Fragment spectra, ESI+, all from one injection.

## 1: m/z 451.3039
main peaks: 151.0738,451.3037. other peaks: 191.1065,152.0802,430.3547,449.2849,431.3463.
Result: Likely formula C24H44O6 ([M+Na]+, ion C24H44NaO6+). tR 7.8 min.
Ranked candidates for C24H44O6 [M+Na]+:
  Sorbitan monooleate, CCCCCCCCC=CCCCCCCCC(=O)OCC(O)C1OCC(O)C1O, p=0.13
  not listed, p=0.87
Fragment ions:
  151.0738: C7H12NaO2+
  191.1065: C12H15O2+
  451.3037: C24H44NaO6+ precursor

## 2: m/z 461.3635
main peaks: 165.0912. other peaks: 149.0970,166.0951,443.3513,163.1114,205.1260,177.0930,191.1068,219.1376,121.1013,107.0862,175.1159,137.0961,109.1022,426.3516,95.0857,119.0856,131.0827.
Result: Likely formula C29H48O4 ([M+H]+, ion C29H49O4+). Class: Prenol lipids. tR 7.4 min.
Ranked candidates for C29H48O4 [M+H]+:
  13'-carboxy-alpha-tocopherol, Cc1c(C)c2c(c(C)c1O)CCC(C)(CCCC(C)CCCC(C)CCCC(C)C(=O)O)O2, p=0.30
  Cc1c(O)cc2c(c1C)OC(C)(CCCC(C)C(CCC(C)CCCC(C)C)C(=O)O)CC2, p=0.05
  not listed, p=0.65
Fragment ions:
  149.0970: C10H13O+
  163.1114: C11H15O+
  165.0912: C10H13O2+
  191.1068: C12H15O2+
  443.3513: C29H47O3+ (H2O lost)

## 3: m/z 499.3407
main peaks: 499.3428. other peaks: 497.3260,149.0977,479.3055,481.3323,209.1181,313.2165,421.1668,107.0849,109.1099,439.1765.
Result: Tentative composition C29H48NaO5+. Another ion of the same compound would help confirm this. tR 5.9 min.

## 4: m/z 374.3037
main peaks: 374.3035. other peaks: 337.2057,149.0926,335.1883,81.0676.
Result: Tentative composition C22H41NNaO2+. Another ion of the same compound would help confirm this. tR 7.7 min.

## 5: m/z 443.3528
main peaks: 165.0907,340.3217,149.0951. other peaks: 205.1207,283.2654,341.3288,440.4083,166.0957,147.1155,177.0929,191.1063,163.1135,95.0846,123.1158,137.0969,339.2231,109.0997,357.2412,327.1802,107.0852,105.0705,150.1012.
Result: Composition C29H47O3+; not identified further. This scan alone may not settle the call. tR 7.4 min.

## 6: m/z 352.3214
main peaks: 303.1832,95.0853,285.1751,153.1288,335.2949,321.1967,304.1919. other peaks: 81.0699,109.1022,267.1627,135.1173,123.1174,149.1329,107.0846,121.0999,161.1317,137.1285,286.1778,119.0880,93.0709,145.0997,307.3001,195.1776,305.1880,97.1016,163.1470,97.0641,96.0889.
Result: Tentative composition C22H42NO2+. This scan alone may not settle the call. Some main peaks are unassigned, so the spectrum may be mixed. tR 7.7 min.

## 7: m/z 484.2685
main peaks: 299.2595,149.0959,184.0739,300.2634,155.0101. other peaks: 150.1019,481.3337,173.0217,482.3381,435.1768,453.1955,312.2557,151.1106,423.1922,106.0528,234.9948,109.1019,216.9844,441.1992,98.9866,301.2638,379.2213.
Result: Probably LPS 15:0, C21H42NO9P, as [M+H]+. tR 6.1 min.
Fragment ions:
  109.1019: C8H13+
  149.0959: C10H13O+
  155.0101: C3H8O5P+
  173.0217: C3H10O6P+
  184.0739: C5H15NO4P+
  299.2595: C18H35O3+ (C3H8NO6P lost)
  312.2557: C18H34NO3+ (C3H9O6P lost)

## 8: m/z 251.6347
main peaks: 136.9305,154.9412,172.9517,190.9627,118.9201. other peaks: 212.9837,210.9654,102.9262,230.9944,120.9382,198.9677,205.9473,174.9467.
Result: Reads as inorganic or metal-containing ion. tR 6.8 min.

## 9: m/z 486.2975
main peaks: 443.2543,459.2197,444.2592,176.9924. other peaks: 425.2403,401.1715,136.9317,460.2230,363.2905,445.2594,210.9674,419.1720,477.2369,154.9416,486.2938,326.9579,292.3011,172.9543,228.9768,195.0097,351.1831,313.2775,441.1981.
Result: Tentatively the lipid LPE O-18:2 (C23H46NO6P, [M+Na]+). tR 6.8 min.
Fragment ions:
  176.9924: C3H7NaO5P+
  292.3011: C20H38N+ (C3H8NaO6P lost)
  425.2403: C21H39NaO5P+ (C2H7NO lost)
  443.2543: C21H41NaO6P+ (C2H5N lost)
  486.2938: C23H46NNaO6P+ precursor

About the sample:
Organism or sample type: Mus musculus
MS platform: impact
Preparation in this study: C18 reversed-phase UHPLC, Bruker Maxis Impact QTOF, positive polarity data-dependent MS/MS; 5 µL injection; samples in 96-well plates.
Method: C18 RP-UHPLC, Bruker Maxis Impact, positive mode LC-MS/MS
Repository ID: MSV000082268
